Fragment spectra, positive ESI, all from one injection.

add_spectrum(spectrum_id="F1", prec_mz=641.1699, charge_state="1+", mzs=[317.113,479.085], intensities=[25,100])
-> Ion formula probably C28H33O17+. This scan alone may not settle the call. RT 2200 s. Energy setting: 35.

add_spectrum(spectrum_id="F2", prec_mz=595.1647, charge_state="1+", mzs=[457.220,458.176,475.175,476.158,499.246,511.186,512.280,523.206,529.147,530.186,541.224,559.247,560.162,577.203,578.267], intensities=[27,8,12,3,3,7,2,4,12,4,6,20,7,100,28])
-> Ion formula probably C27H31O15+. This scan alone may not settle the call. Some main peaks are unassigned, so the spectrum may be mixed. RT 2200 s. Energy setting: 35.

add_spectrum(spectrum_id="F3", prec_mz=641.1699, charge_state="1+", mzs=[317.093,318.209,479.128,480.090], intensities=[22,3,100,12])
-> Ion formula probably C28H33O17+. This scan alone may not settle the call. RT 2200 s. Energy setting: 35.

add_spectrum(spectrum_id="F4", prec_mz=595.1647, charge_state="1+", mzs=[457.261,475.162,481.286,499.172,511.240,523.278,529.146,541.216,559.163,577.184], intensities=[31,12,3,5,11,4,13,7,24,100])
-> Ion formula probably C27H31O15+. Some main peaks are unassigned, so the spectrum may be mixed. RT 2201 s. Energy setting: 35.

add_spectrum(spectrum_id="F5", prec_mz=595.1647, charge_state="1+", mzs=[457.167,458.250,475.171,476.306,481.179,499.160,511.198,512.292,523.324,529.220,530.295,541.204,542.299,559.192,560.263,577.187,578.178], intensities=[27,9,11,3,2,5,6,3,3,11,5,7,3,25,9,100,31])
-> Ion formula probably C27H31O15+. This scan alone may not settle the call. Some main peaks are unassigned, so the spectrum may be mixed. RT 2201 s. Energy setting: 35.

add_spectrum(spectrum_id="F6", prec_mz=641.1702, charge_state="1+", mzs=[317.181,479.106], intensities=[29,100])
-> Ion formula probably C28H33O17+. This scan alone may not settle the call. RT 2202 s. Energy setting: 35.

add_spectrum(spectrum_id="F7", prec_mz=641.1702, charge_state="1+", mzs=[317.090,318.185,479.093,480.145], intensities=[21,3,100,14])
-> Ion formula probably C28H33O17+. This scan alone may not settle the call. RT 2202 s. Energy setting: 35.

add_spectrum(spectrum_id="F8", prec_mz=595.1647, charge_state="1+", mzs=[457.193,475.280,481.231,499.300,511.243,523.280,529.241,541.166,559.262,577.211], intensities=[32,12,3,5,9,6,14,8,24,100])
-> Ion formula probably C27H31O15+. This scan alone may not settle the call. Some main peaks are unassigned, so the spectrum may be mixed. RT 2203 s. Energy setting: 35.

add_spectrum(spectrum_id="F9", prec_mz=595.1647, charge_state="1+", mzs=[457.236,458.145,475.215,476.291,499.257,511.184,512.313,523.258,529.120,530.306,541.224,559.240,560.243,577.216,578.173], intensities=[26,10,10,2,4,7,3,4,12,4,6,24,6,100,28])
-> Ion formula probably C27H31O15+. Some main peaks are unassigned, so the spectrum may be mixed. RT 2203 s. Energy setting: 35.

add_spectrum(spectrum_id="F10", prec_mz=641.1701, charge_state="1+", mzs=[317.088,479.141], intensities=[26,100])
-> Ion formula probably C28H33O17+. Estimated probability 0.64. RT 2203 s. Energy setting: 35.
Peak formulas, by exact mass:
m/z 479.141 C19H27O14+
m/z 317.088 C13H17O9+

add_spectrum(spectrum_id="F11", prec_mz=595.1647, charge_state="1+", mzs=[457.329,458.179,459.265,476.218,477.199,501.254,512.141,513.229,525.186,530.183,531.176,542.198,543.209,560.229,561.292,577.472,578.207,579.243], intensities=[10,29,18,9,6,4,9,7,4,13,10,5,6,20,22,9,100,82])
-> Ion formula probably C27H31O15+. This scan alone may not settle the call. Some main peaks are unassigned, so the spectrum may be mixed. RT 2204 s. Energy setting: 35.

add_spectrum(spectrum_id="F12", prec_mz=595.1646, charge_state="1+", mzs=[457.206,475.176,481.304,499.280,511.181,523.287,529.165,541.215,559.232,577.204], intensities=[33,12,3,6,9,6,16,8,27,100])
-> Ion formula probably C27H31O15+. This scan alone may not settle the call. Some main peaks are unassigned, so the spectrum may be mixed. RT 2204 s. Energy setting: 35.

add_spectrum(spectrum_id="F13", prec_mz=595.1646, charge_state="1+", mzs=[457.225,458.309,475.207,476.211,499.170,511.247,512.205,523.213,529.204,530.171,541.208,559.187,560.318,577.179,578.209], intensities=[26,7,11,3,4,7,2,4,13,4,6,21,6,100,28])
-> Ion formula probably C27H31O15+. This scan alone may not settle the call. Some main peaks are unassigned, so the spectrum may be mixed. RT 2205 s. Energy setting: 35.

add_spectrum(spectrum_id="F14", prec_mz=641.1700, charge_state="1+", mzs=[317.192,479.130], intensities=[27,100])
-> Ion formula probably C28H33O17+. This scan alone may not settle the call. RT 2205 s. Energy setting: 35.

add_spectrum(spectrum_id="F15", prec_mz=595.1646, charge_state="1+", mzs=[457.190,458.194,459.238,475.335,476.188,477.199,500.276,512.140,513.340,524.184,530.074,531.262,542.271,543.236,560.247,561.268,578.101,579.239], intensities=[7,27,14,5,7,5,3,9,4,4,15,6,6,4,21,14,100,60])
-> Ion formula probably C27H31O15+. This scan alone may not settle the call. Some main peaks are unassigned, so the spectrum may be mixed. RT 2205 s. Energy setting: 35.

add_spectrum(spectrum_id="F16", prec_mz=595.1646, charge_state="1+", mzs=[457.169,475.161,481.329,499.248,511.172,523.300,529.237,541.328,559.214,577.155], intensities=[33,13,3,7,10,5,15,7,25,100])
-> Ion formula probably C27H31O15+. Estimated probability 0.59. RT 2206 s. Energy setting: 35.
Peak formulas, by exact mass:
m/z 577.155 C27H29O14+ (loss of H2O)
m/z 475.161 C24H27O10+

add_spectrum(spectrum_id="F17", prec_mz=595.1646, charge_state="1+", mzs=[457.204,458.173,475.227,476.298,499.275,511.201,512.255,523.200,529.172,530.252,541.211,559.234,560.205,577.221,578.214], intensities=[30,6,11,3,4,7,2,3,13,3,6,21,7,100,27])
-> Ion formula probably C27H31O15+. This scan alone may not settle the call. Some main peaks are unassigned, so the spectrum may be mixed. RT 2206 s. Energy setting: 35.

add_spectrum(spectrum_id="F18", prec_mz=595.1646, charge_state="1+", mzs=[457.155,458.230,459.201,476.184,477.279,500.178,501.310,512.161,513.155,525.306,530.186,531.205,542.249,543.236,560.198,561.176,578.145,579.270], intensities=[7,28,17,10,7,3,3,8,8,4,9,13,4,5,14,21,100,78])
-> Ion formula probably C27H31O15+. This scan alone may not settle the call. Some main peaks are unassigned, so the spectrum may be mixed. RT 2207 s. Energy setting: 35.

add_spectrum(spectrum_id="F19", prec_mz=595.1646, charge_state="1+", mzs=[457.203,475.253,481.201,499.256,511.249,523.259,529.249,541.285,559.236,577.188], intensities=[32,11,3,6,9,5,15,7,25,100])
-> Ion formula probably C27H31O15+. This scan alone may not settle the call. Some main peaks are unassigned, so the spectrum may be mixed. RT 2207 s. Energy setting: 35.

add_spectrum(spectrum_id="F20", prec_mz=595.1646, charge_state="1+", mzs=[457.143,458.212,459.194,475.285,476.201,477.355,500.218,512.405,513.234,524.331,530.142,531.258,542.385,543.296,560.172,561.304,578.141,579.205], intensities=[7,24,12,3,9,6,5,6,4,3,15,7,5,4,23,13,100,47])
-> Ion formula probably C27H31O15+. This scan alone may not settle the call. Some main peaks are unassigned, so the spectrum may be mixed. RT 2208 s. Energy setting: 35.

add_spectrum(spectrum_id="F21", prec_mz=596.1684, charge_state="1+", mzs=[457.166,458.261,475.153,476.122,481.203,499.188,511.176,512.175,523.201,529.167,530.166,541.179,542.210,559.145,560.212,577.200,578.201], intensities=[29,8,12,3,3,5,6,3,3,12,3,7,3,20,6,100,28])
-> Ion formula probably C27H31O15+. The selected precursor is its M+1 isotope peak. RT 2213 s. Energy setting: 35.

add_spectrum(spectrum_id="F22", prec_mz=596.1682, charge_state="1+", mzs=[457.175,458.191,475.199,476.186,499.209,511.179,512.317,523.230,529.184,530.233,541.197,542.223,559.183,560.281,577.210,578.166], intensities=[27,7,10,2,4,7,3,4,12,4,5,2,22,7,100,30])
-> Ion formula probably C27H31O15+. The selected precursor is its M+1 isotope peak. RT 2215 s. Energy setting: 35.

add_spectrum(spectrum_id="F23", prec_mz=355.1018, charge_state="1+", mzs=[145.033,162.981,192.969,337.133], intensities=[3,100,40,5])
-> Candidate ion formulas, none certain: C10H20N4O8P+ (76% of fragment height). RT 2215 s. Energy setting: 35.

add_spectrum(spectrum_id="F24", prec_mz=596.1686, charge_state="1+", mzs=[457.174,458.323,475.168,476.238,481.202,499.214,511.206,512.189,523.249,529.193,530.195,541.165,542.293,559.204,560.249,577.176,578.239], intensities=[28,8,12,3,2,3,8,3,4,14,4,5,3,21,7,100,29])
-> Ion formula probably C27H31O15+. The selected precursor is its M+1 isotope peak. RT 2217 s. Energy setting: 35.

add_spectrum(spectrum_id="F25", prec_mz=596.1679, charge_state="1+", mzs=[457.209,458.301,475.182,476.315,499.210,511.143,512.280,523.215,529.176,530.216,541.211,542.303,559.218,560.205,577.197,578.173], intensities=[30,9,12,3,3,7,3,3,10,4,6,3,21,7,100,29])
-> Ion formula probably C27H31O15+. The selected precursor is its M+1 isotope peak. RT 2219 s. Energy setting: 35.

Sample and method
Listed for the study as a whole: Petroselinum crispum, blank sample
Mass spectrometer: LTQ-FT (Thermo Fisher Scientific)
Run details: cultivar: Paramount; organism: Petroselinum crispum; treatment: cultivation shelf grown; tissue: shoot
Title: LC-MS analysis of parsley
Accession: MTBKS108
